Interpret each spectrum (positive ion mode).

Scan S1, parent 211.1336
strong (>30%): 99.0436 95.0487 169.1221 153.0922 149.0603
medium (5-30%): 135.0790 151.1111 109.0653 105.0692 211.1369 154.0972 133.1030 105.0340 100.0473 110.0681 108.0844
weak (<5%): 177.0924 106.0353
C12H19O3+; most likely C12H18O3 as [M+H]+. No structure assigned. This scan alone may not settle the call. Confidence 0.89. Retention time: 2.8 min.
Annotated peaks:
169.1221 C10H17O2+ (C2H2O lost)
153.0922 C9H13O2+ (C3H6O lost)
151.1111 C10H15O+ (C2H4O2 lost)
149.0603 C9H9O2+ (C3H10O lost)
109.0653 C7H9O+
105.0692 C8H9+
105.0340 C7H5O+
99.0436 C5H7O2+
95.0487 C6H7O+

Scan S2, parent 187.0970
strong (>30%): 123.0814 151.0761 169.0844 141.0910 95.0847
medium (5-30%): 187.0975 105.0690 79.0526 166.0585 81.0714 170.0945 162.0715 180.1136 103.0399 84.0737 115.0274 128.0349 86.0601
C9H15O4+; most likely C9H14O4 as [M+H]+. No structure assigned. This scan alone may not settle the call. Confidence 0.91. Retention time: 2.8 min.
Annotated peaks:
187.0975 precursor
151.0761 C9H11O2+ (2 H2O lost)
141.0910 C8H13O2+ (CH2O2 lost)
123.0814 C8H11O+ (CH2O2 + H2O lost)
105.0690 C8H9+ (CH6O4 lost)
103.0399 C4H7O3+ (C5H8O lost)
95.0847 C7H11+ (C2H4O4 lost)

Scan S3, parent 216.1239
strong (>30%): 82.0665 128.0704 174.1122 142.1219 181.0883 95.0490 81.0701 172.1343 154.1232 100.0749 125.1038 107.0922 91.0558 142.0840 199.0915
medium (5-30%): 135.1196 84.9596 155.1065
Composition C10H18NO4+; not identified further. This scan alone may not settle the call. Retention time: 2.8 min.

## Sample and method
Organism or sample type: Homo sapiens
Acquired on: maXis
This injection: extract: 90% EtOH; clinical group: vaginal birth; treatment: antibiotic use within <1 week; material: stool
Dataset: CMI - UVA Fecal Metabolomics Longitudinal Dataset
